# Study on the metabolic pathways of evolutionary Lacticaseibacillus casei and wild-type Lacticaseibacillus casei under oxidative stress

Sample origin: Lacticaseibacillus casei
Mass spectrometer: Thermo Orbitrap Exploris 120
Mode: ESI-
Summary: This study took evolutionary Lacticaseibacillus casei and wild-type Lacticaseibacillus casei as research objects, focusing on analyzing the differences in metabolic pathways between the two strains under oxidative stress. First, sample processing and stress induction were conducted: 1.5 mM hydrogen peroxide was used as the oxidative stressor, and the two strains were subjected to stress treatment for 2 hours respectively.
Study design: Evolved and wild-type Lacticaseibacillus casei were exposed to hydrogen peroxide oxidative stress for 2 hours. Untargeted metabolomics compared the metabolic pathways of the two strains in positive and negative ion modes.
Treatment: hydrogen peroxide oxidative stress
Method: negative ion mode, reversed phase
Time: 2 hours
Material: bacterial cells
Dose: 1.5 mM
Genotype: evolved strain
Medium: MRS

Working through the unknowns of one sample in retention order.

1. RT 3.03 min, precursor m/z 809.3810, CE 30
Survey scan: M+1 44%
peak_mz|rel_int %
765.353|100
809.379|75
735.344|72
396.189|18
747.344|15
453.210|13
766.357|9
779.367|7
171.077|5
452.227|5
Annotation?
By mass alone: 171.077 C7H11N2O3-.

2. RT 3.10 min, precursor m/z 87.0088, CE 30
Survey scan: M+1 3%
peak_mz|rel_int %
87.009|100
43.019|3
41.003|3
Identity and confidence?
Composition C3H3O3-; not identified further. Confidence 1.00.
Annotated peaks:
  41.003: C2HO- (loss of CH2O2)
  43.019: C2H3O- (loss of CO2)
  87.009: C3H3O3- precursor

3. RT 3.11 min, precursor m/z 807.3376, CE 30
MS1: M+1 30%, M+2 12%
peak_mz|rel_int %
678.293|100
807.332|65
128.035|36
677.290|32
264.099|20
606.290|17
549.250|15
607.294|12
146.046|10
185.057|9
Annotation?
Ion formula probably C34H48N9O14-. The selected precursor is its M+1 isotope peak. Confidence 0.76.

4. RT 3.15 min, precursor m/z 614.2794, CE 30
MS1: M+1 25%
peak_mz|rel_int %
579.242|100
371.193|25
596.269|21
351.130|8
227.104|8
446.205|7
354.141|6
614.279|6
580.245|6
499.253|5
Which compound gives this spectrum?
Losses from the precursor: H2O to 596.269, H2O + NH3 to 579.242.

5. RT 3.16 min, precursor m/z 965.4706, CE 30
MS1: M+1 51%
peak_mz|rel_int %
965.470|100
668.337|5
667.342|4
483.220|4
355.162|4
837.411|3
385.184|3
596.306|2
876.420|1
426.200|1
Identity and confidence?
Unknown.

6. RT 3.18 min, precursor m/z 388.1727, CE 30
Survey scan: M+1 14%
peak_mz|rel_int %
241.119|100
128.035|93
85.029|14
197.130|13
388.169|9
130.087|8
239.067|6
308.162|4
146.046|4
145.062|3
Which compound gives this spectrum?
[M-H]- of C16H27N3O8; a weak lead is CC(C)CC(NC(=O)CCC(N)C(=O)O)C(=O)NC(CCC(=O)O)C(=O)O or something close to it. Class: Carboxylic acids and derivatives. Confidence 0.52.
Annotated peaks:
  85.029: C4H5O2-
  128.035: C5H6NO3-
  130.087: C6H12NO2-
  197.130: C10H17N2O2-
  239.067: C10H11N2O5-
  241.119: C11H17N2O4-
  388.169: C16H26N3O8- precursor

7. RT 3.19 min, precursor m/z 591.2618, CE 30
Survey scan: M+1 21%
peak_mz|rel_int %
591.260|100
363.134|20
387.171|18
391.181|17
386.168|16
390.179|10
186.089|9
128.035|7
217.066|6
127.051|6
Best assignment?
Ion C26H36N7O9-, likely [M-H]- of C26H37N7O9; structure open. The selected precursor is its M+1 isotope peak. Confidence 0.87.

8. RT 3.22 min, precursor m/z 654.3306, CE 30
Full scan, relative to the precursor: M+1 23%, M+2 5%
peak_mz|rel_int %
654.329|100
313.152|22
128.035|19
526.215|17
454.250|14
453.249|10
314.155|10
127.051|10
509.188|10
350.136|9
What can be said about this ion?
Ion C28H45N8O10-, likely [M-H]- of C28H46N8O10; structure open. The selected precursor is its M+1 isotope peak. Confidence 0.77.

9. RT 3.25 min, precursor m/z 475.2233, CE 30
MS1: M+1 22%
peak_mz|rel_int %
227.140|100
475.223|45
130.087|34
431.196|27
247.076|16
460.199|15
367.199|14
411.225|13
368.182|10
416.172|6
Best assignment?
Candidate ion formulas, none certain: C20H35N4O7S- (93% of fragment height). By mass alone: 130.087 C6H12NO2-.

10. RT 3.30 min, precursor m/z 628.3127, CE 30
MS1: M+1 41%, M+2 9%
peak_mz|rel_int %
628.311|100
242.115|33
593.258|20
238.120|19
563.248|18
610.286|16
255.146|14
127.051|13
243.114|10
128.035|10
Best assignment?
By mass alone: 128.035 C5H6NO3-, 127.051 C5H7N2O2-.

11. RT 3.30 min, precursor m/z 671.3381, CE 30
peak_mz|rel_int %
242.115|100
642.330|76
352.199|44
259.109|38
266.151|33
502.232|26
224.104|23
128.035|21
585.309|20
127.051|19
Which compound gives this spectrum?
By mass alone: 128.035 C5H6NO3-, 127.051 C5H7N2O2-.

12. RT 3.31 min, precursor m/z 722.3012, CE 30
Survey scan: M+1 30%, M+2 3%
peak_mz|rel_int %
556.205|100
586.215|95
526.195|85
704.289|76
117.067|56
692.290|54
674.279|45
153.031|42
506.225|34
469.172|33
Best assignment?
Losses from the precursor: H2O to 704.289, CH2O to 692.290. By mass alone: 153.031 C6H5N2O3-, 117.067 C4H9N2O2-.

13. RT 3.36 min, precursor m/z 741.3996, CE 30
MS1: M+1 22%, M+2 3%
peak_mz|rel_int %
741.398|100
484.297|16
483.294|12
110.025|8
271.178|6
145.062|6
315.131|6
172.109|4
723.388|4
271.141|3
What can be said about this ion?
Losses from the precursor: H2O to 723.388. By mass alone: 172.109 C7H14N3O2-, 145.062 C5H9N2O3-, 110.025 C5H4NO2-.

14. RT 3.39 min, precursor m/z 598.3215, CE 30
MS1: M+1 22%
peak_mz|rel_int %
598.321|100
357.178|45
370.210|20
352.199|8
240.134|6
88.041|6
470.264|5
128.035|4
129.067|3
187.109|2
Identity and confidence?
By mass alone: 129.067 C5H9N2O2-, 128.035 C5H6NO3-, 88.041 C3H6NO2-.

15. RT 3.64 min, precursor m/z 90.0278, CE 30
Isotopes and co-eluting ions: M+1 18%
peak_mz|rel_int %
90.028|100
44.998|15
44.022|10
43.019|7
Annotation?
Composition C3H5O3-; not identified further. The selected precursor is its M+1 isotope peak. Confidence 0.98.

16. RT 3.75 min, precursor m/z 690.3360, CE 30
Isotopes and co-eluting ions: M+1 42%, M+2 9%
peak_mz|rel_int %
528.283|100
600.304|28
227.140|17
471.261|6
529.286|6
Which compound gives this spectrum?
Ion C33H48N5O11-, likely [M-H]- of C33H49N5O11; structure open. Confidence 0.87.
Candidates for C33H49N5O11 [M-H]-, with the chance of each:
  CC(C)CC(NC(=O)C1CCCN1C(=O)C(Cc1ccccc1)NC(=O)C1CCCN1C(=O)CNCC(=O)C(O)C(O)C(O)CO)C(=O)O (in silico) 9%
  CCC(C)C(NC(=O)C1CCCN1C(=O)C(Cc1ccccc1)NC(=O)C1CCCN1C(=O)CNCC(=O)C(O)C(O)C(O)CO)C(=O)O (in silico) 5%
  not listed 86%
Annotated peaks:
  227.140: C11H19N2O3-
  528.283: C27H38N5O6-
  600.304: C30H42N5O8- (loss of C3H6O3)

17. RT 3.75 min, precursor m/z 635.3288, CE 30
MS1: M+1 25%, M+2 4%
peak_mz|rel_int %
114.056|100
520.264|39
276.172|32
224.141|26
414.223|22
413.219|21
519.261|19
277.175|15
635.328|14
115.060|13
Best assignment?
Ion C34H44N5O7-, likely [M-H]- of C34H45N5O7; structure open. The selected precursor is its M+1 isotope peak. Confidence 0.92.

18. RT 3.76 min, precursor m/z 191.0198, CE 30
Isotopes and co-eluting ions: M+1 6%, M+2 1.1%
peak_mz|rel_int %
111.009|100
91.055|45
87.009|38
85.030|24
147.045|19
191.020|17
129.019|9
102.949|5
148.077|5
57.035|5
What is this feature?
[M-H]- of C6H8O7; probably Citric acid, O=C(O)CC(O)(CC(=O)O)C(=O)O or a near isomer. Class: Carboxylic acids and derivatives. Confidence 0.80.
Candidates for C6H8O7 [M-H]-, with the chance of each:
  Citric acid, O=C(O)CC(O)(CC(=O)O)C(=O)O 45%
  not listed 55%
Annotated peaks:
  57.035: C3H5O-
  85.030: C4H5O2-
  87.009: C3H3O3-
  111.009: C5H3O3- (loss of CH4O4)
  129.019: C5H5O4- (loss of CH2O3)
  191.020: C6H7O7- precursor

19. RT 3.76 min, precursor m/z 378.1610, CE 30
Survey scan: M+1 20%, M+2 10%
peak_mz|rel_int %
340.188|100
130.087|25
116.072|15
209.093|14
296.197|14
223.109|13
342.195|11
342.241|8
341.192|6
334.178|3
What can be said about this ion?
By mass alone: 130.087 C6H12NO2-, 116.072 C5H10NO2-.

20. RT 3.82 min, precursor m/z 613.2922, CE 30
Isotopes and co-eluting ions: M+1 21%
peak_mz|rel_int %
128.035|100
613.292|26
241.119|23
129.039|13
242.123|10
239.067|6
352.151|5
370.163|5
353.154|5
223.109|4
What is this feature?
Ion C27H42N5O11-, likely [M-H]- of C27H43N5O11; structure open. Class: Polypeptides. The selected precursor is its M+1 isotope peak. Confidence 0.84.

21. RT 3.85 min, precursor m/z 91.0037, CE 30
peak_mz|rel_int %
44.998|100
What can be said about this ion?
Composition C2H3O4-; not identified further. This scan alone may not settle the call. Confidence 0.95.
Annotated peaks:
  44.998: CHO2- (loss of CH2O2)

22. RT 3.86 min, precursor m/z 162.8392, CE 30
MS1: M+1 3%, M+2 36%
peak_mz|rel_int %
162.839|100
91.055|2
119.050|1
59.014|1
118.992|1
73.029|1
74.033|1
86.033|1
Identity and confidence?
Not annotated.

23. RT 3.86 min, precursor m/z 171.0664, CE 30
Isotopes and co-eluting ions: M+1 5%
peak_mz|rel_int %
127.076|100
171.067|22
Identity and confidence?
Ion C8H11O4-, likely [M-H]- of C8H12O4; structure open. This scan alone may not settle the call. Confidence 0.83.
Candidates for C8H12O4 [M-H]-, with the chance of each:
  1,2-Cyclohexanedicarboxylic acid, O=C(O)C1CCCCC1C(=O)O 9%
  not listed 91%
Annotated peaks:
  127.076: C7H11O2- (loss of CO2)
  171.067: C8H11O4- precursor

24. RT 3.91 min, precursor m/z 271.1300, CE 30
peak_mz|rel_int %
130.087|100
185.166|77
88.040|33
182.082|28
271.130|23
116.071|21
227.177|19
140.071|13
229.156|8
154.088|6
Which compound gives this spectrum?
Ion formula probably C12H19N2O5-. Confidence 0.51. The spectrum may be mixed.
Annotated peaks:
  88.040: C3H6NO2-
  116.071: C5H10NO2-
  130.087: C6H12NO2-
  140.071: C7H10NO2-
  154.088: C8H12NO2-
  182.082: C9H12NO3- (loss of C3H7NO2)
  271.130: C12H19N2O5- precursor

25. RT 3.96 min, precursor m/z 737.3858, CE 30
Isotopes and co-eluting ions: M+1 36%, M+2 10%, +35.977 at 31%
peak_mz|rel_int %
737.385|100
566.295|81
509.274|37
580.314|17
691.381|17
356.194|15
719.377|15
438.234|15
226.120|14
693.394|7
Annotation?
Ion formula probably C36H54N6NaO9-. This ion alone may not settle the call. Confidence 0.77.
Annotated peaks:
  226.120: C10H16N3O3-
  356.194: C15H26N5O5-
  438.234: C18H33N5NaO6-
  566.295: C28H41N5NaO6-
  580.314: C31H42N5O6-
  691.381: C35H52N6NaO7- (loss of CH2O2)
  693.394: C35H54N6NaO7- (loss of CO2)
  719.377: C36H52N6NaO8- (loss of H2O)
  737.385: C36H54N6NaO9- precursor

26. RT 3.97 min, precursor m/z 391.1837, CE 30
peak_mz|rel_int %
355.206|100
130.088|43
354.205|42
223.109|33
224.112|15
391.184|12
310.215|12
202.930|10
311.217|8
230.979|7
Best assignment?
Ion formula probably C17H29ClN3O5-. The selected precursor is its M+1 isotope peak.

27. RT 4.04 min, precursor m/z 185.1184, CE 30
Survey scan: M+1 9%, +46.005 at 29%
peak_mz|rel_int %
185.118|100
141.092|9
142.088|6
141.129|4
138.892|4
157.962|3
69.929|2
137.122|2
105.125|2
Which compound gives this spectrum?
Composition C10H17O3-; not identified further.

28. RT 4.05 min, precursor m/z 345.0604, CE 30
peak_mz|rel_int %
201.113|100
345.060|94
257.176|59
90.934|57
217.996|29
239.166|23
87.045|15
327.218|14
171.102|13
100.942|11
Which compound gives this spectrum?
By mass alone: 87.045 C4H7O2-. The spectrum may be mixed.

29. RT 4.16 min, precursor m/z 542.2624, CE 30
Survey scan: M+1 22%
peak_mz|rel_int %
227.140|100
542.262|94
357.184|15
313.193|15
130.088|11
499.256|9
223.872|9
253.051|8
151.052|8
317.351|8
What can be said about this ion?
By mass alone: 130.088 C6H12NO2-.

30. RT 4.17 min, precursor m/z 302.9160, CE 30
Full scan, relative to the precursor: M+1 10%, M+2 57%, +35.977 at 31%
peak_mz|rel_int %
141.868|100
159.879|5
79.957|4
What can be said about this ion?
Likely inorganic or metal-containing ion. Confidence 0.80.
